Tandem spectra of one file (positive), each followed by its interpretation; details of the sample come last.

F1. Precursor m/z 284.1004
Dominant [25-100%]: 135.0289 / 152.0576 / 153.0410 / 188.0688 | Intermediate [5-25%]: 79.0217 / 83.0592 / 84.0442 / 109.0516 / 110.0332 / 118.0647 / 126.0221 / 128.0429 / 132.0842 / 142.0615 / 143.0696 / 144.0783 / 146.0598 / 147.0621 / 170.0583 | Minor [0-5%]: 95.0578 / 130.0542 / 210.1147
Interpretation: Likely Guanosine, Nc1nc2c(ncn2C2OC(CO)C(O)C2O)c(=O)[nH]1 or a close isomer (C10H13N5O5, [M+H]+). (p = 0.80). RT 38 s.
Peaks:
- 153.0410 C5H5N4O2+ (loss of C5H9NO3)
- 152.0576 C5H6N5O+ (loss of C5H8O4)
- 143.0696 C7H11O3+ (loss of C3H3N5O2)
- 142.0615 C5H8N3O2+ (loss of C5H6N2O3)
- 118.0647 C8H8N+ (loss of C2H6N4O5)
- 84.0442 C4H6NO+
- 83.0592 C4H7N2+
Structure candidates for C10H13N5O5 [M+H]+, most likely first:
- Guanosine, Nc1nc2c(ncn2C2OC(CO)C(O)C2O)c(=O)[nH]1 (0.16)
- Nc1nc2c(ncn2CC2OC(O)C(O)C2O)c(=O)[nH]1 (0.05)
- something else (0.79)

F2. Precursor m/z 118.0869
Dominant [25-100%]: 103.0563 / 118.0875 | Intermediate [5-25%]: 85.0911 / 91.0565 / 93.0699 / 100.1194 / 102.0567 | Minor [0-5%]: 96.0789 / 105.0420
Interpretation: Composition C5H12NO2+; not identified further. This scan alone may not settle the call. RT 30 s.

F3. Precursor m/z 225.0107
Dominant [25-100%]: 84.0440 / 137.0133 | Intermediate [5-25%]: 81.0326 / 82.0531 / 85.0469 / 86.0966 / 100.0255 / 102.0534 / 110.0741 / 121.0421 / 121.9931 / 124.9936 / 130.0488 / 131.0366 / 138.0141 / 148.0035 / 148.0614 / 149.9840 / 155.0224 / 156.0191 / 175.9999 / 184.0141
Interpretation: Formula candidates: C7H10KN2O2S+ (70% of fragment height). RT 41 s.

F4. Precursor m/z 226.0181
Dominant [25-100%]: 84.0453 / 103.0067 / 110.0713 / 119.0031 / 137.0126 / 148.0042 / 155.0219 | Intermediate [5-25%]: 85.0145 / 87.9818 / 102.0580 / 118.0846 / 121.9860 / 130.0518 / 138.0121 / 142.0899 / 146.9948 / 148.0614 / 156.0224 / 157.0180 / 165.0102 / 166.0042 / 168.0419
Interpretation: Fragments with one fitting formula: 84.0453 C4H6NO+. Possible markers: 84.0453 (glutamate or glutamine fragment). Formula candidates: C9H8NO4S+ (67% of fragment height). RT 22 s.

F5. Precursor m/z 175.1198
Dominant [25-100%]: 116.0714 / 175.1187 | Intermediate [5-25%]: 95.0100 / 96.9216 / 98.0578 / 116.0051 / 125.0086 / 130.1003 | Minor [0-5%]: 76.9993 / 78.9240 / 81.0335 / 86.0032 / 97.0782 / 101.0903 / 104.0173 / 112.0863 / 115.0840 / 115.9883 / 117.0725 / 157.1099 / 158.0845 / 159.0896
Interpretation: Tentatively Arginine, NC(N)=NCCCC(N)C(=O)O or a related isomer (C6H14N4O2, [M+H]+). RT 19 s.

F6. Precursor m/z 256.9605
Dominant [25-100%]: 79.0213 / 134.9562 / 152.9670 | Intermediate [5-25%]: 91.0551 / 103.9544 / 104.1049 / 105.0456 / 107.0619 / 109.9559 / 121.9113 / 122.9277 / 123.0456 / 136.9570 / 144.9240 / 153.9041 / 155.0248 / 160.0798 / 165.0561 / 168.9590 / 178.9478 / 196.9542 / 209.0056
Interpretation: Reads as inorganic or metal-containing ion. This scan alone may not settle the call. (p = 0.77). RT 44 s.

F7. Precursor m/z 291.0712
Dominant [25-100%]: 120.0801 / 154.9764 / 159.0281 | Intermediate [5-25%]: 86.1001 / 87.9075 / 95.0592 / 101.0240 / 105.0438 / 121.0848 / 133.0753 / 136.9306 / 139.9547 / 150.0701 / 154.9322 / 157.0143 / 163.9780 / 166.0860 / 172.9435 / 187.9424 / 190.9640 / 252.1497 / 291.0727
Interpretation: [M+Na]+ of C10H12N4O5; best candidate, uncertain: Inosine, O=c1nc[nH]c2c1ncn2C1OC(CO)C(O)C1O. Class: Purine nucleosides. This scan alone may not settle the call. (p = 0.54). RT 35 s.
Peaks:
- 291.0727 precursor
- 166.0860 C9H12NO2+ (loss of CN3NaO3)
- 159.0281 C5H4N4NaO+ (loss of C5H8O4)
- 101.0240 C4H5O3+ (loss of C6H7N4NaO2)
Structure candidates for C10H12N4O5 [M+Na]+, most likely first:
- Inosine, O=c1nc[nH]c2c1ncn2C1OC(CO)C(O)C1O (0.54)
- Allopurinol riboside, OCC1OC(n2ncc3c(O)ncnc32)C(O)C1O (0.04)
- something else (0.42)

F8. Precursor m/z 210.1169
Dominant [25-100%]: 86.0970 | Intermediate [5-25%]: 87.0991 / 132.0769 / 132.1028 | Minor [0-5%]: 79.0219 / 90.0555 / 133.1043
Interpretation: Formula candidates: C8H20NO3S+ (89% of fragment height). If C8H20NO3S+: main product ions: 132.1028 C6H14NO2+, 86.0970 C5H12N+. RT 26 s.

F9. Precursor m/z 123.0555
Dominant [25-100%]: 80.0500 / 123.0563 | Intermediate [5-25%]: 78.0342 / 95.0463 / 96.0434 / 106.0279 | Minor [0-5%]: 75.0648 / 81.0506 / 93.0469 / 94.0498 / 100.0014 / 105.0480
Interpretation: Likely Nicotinamide, NC(=O)c1cccnc1 (C6H6N2O, [M+H]+). (p = 0.89). RT 24 s.
Peaks:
- 123.0563 precursor
- 106.0279 C6H4NO+ (loss of NH3)
- 96.0434 C5H6NO+ (loss of HCN)
- 80.0500 C5H6N+ (loss of HNCO)
- 78.0342 C5H4N+ (loss of CH3NO)
Structure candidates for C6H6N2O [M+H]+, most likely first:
- Nicotinamide, NC(=O)c1cccnc1 (0.89)
- something else (0.11)

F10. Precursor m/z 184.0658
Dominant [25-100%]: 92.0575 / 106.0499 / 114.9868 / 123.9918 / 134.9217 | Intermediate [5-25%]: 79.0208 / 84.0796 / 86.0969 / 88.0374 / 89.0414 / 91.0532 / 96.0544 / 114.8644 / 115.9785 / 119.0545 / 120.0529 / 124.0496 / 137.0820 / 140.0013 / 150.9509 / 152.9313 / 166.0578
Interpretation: Fragments with one fitting formula: 86.0969 C5H12N+. RT 34 s.

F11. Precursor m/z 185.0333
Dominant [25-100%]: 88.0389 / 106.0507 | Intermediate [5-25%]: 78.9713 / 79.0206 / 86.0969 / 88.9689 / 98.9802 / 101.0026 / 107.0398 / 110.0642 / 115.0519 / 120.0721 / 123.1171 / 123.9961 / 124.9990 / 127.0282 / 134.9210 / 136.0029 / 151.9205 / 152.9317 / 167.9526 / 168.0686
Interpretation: Ion formula probably C5H10KN2O3+. This ion alone may not settle the call. (p = 0.57). RT 28 s.
Peaks:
- 127.0282 C3H8KN2O+ (loss of C2H2O2)
- 124.9990 C4H6KO2+ (loss of CH4N2O)
- 115.0519 C4H7N2O2+ (loss of CH3KO)
- 106.0507 C3H8NO3+ (loss of C2H2KN)
- 88.0389 C3H6NO2+ (loss of C2H4KNO)

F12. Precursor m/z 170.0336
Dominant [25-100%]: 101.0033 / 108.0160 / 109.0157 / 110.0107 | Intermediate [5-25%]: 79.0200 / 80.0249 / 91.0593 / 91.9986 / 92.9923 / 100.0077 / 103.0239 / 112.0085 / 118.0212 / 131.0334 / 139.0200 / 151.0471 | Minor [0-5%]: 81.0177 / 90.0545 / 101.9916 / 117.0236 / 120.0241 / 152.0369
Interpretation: [M+K]+ of C4H9N3O2; best candidate, uncertain: Creatine, CN(CC(=O)O)C(=N)N. This ion alone may not settle the call. (p = 0.65). RT 23 s.
Peaks:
- 109.0157 C3H6KN2+ (loss of CH3NO2)
- 90.0545 C3H8NO2+ (loss of CHKN2)
- 80.0249 C3H2N3+ (loss of CH7KO2)

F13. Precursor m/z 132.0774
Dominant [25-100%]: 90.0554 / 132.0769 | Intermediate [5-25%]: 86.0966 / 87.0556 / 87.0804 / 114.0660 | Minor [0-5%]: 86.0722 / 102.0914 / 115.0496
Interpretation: Likely Creatine, CN(CC(=O)O)C(=N)N (C4H9N3O2, [M+H]+). Class: Carboxylic acids and derivatives. (p = 0.86). RT 18 s.
Peaks:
- 132.0769 precursor
- 114.0660 C4H8N3O+ (loss of H2O)
- 90.0554 C3H8NO2+ (loss of CH2N2)
- 87.0556 C3H7N2O+ (loss of CH3NO)
Structure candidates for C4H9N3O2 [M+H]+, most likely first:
- Creatine, CN(CC(=O)O)C(=N)N (0.86)
- something else (0.14)

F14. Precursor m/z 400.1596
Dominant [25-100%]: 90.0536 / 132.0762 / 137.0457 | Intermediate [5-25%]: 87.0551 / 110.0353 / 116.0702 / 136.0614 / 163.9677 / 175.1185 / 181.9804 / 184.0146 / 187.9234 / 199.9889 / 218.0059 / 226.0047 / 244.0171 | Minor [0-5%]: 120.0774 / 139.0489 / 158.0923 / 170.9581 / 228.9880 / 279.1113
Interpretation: Fragments with one fitting formula: 116.0702 C5H10NO2+, 90.0536 C3H8NO2+, 87.0551 C3H7N2O+. RT 41 s.

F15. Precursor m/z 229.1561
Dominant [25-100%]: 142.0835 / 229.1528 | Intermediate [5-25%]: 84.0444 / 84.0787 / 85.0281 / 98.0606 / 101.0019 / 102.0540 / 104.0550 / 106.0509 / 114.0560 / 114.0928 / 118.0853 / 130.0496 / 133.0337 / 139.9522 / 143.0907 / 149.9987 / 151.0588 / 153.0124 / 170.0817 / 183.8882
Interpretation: Ion formula probably C11H21N2O3+. This spectrum alone may not be enough to confirm it. RT 36 s.

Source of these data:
Organism or sample type: Mus musculus
Acquired on: maXis
Preparation in this study: Tissue homogenized with a bead in 50% methanol (aqueous), then 3:1 dichloromethane:methanol (organic). Kinetex C8 column, water/acetonitrile with 0.1% formic acid, maXis Impact HD QTOF, positive mode, data-dependent MS/MS.
Sample metadata: material: footpad tissue
Project: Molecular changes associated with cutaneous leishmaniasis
